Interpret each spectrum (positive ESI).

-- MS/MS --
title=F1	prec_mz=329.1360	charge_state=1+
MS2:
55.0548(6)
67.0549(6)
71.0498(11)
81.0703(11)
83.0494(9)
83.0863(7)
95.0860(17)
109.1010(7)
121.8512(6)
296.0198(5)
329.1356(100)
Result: Tentative composition C17H22NaO5+. (p = 0.66). Elutes at 3.8 min.
Annotated peaks: m/z 55.0548 C4H7+; m/z 67.0549 C5H7+; m/z 71.0498 C4H7O+; m/z 81.0703 C6H9+; m/z 83.0494 C5H7O+; m/z 83.0863 C6H11+; m/z 95.0860 C7H11+; m/z 109.1010 C8H13+; m/z 329.1356 C17H22NaO5+ precursor

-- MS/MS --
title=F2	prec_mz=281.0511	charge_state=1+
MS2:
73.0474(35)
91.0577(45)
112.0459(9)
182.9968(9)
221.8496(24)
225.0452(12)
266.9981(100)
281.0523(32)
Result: Reads as siloxane background ion. (p = 0.95). Elutes at 3.8 min.

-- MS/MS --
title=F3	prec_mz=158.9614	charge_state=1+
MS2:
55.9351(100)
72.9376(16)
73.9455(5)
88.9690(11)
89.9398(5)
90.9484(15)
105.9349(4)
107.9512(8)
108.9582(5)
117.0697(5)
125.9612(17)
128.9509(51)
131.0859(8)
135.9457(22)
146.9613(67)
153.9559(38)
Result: Reads as inorganic or metal-containing ion. (p = 0.80). Elutes at 3.8 min.

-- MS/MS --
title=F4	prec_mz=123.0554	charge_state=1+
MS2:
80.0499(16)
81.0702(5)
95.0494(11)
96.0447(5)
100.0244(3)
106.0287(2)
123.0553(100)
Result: Likely Nicotinamide, NC(=O)c1cccnc1 (C6H6N2O, [M+H]+). Class: Pyridines and derivatives. (p = 0.82). Elutes at 4.2 min.
Possible structures for C6H6N2O [M+H]+ (probability): Nicotinamide, NC(=O)c1cccnc1: 82%; something else: 18%
Annotated peaks: m/z 80.0499 C5H6N+ loss of HNCO; m/z 96.0447 C5H6NO+ loss of HCN; m/z 106.0287 C6H4NO+ loss of NH3; m/z 123.0553 C6H7N2O+ precursor

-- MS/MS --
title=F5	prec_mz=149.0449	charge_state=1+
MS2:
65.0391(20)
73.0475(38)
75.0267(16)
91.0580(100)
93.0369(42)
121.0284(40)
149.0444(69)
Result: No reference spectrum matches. No confident formula. Elutes at 4.1 min.

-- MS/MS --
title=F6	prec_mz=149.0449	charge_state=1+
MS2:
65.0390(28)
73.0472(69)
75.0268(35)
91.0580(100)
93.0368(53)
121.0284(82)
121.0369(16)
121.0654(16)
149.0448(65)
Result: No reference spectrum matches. No confident formula. Elutes at 4.3 min.

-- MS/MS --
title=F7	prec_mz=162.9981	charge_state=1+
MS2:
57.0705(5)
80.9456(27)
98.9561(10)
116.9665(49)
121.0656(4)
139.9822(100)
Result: Reads as inorganic or metal-containing ion. (p = 0.80). Elutes at 4.0 min.

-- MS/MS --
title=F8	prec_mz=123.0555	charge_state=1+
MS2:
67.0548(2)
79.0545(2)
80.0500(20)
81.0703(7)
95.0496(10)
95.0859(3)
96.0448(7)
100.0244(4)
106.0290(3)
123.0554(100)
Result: Likely Nicotinamide, NC(=O)c1cccnc1 (C6H6N2O, [M+H]+). Class: Pyridines and derivatives. (p = 0.83). Elutes at 4.4 min.
Possible structures for C6H6N2O [M+H]+ (probability): Nicotinamide, NC(=O)c1cccnc1: 83%; something else: 17%
Annotated peaks: m/z 67.0548 C5H7+ loss of CN2O; m/z 80.0500 C5H6N+ loss of HNCO; m/z 96.0448 C5H6NO+ loss of HCN; m/z 106.0290 C6H4NO+ loss of NH3; m/z 123.0554 C6H7N2O+ precursor

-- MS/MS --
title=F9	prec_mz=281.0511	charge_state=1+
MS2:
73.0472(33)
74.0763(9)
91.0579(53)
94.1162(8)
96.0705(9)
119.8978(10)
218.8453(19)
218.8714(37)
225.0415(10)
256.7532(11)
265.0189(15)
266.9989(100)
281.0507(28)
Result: Reads as siloxane background ion. (p = 0.95). Elutes at 3.9 min.

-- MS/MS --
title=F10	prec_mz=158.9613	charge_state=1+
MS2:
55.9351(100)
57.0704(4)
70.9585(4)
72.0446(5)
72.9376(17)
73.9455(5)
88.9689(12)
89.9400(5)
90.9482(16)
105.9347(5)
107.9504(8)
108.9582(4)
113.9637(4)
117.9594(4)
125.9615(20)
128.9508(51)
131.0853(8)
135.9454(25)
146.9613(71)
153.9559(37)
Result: Reads as inorganic or metal-containing ion. (p = 0.80). Elutes at 4.3 min.

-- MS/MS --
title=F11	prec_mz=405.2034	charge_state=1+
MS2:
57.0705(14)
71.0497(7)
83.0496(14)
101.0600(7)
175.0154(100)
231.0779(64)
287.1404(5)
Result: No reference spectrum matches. Ranked ion formulas (unconfirmed): C24H30NaO4+ (81% of fragment height). Low-mass fragments fit 101.0600 C5H9O2+, 83.0496 C5H7O+, 71.0497 C4H7O+. Elutes at 4.3 min.

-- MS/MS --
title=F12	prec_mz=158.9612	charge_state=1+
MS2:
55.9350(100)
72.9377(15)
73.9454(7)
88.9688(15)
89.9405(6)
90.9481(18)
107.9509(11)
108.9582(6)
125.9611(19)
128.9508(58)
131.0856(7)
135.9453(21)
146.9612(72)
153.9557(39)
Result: Reads as inorganic or metal-containing ion. (p = 0.80). Elutes at 4.2 min.

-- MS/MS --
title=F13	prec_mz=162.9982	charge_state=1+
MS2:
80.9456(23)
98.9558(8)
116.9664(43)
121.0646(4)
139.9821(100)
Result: Reads as inorganic or metal-containing ion. (p = 0.80). Elutes at 3.9 min.

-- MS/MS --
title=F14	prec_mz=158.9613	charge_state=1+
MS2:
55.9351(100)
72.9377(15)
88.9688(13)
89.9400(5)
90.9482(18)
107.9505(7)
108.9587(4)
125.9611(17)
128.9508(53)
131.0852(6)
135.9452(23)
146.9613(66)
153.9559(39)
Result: Reads as inorganic or metal-containing ion. (p = 0.80). Elutes at 3.9 min.

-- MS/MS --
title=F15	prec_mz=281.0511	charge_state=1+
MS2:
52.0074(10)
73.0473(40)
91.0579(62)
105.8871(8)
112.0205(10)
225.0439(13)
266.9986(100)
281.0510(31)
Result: Reads as siloxane background ion. (p = 0.95). Elutes at 4.0 min.

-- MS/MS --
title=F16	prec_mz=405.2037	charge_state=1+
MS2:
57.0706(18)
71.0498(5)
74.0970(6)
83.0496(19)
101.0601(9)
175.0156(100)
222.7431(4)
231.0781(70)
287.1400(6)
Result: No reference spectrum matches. Ranked ion formulas (unconfirmed): C24H30NaO4+ (57% of fragment height). Low-mass fragments fit 101.0601 C5H9O2+, 83.0496 C5H7O+, 74.0970 C4H12N+. Elutes at 4.4 min.

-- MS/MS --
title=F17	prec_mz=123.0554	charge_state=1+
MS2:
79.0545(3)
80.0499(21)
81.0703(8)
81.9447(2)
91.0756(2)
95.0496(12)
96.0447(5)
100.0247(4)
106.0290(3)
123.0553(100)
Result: Likely Nicotinamide, NC(=O)c1cccnc1 (C6H6N2O, [M+H]+). Class: Pyridines and derivatives. (p = 0.81). Elutes at 4.3 min.
Possible structures for C6H6N2O [M+H]+ (probability): Nicotinamide, NC(=O)c1cccnc1: 81%; something else: 19%
Annotated peaks: m/z 80.0499 C5H6N+ loss of HNCO; m/z 96.0447 C5H6NO+ loss of HCN; m/z 106.0290 C6H4NO+ loss of NH3; m/z 123.0553 C6H7N2O+ precursor

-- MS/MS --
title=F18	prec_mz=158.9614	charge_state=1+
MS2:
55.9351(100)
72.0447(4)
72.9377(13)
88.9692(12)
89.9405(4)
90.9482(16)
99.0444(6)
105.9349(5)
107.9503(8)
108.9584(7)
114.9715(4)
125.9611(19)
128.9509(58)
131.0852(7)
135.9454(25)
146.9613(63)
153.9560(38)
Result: Reads as inorganic or metal-containing ion. (p = 0.80). Elutes at 4.4 min.

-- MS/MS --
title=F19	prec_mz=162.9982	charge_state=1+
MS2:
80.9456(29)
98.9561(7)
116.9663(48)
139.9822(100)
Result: Reads as inorganic or metal-containing ion. (p = 0.80). Elutes at 3.8 min.

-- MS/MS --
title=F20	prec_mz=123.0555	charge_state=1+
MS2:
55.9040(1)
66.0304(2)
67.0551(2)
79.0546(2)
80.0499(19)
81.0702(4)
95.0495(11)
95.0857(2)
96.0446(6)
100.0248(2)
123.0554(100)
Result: Likely Nicotinamide, NC(=O)c1cccnc1 (C6H6N2O, [M+H]+). Class: Pyridines and derivatives. (p = 0.82). Elutes at 3.9 min.
Possible structures for C6H6N2O [M+H]+ (probability): Nicotinamide, NC(=O)c1cccnc1: 82%; something else: 18%
Annotated peaks: m/z 67.0551 C5H7+ loss of CN2O; m/z 80.0499 C5H6N+ loss of HNCO; m/z 96.0446 C5H6NO+ loss of HCN; m/z 123.0554 C6H7N2O+ precursor

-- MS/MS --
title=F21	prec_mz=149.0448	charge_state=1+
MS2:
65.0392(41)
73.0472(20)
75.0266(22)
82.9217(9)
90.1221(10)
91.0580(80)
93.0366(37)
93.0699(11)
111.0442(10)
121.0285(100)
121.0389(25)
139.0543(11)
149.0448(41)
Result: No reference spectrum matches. No confident formula. Low-mass fragments fit 111.0442 C6H7O2+. Elutes at 4.2 min.

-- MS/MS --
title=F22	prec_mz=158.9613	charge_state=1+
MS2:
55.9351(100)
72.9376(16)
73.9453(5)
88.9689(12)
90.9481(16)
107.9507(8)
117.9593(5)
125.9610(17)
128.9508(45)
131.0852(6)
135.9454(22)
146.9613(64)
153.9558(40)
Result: Reads as inorganic or metal-containing ion. (p = 0.80). Elutes at 4.0 min.

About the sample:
Organism: Escherichia coli
Mass spectrometer: Q Exactive HF
Study design: Pulldown of small molecules binding E. coli CutA from cell extracts of Synechococcus elongatus delta cutA or E. coli wild type. Extracts were incubated with CutA or without protein (control), then extracted with ethyl acetate and analysed by LC-MS.
Material: cell extract
Treatment: no protein control
Extract: ethyl acetate, resuspended in 50% methanol
Strain: BW25113
Genotype: wild type
Dataset: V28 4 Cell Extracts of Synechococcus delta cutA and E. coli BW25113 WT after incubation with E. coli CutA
Keywords: Pulldown, CutA
Repository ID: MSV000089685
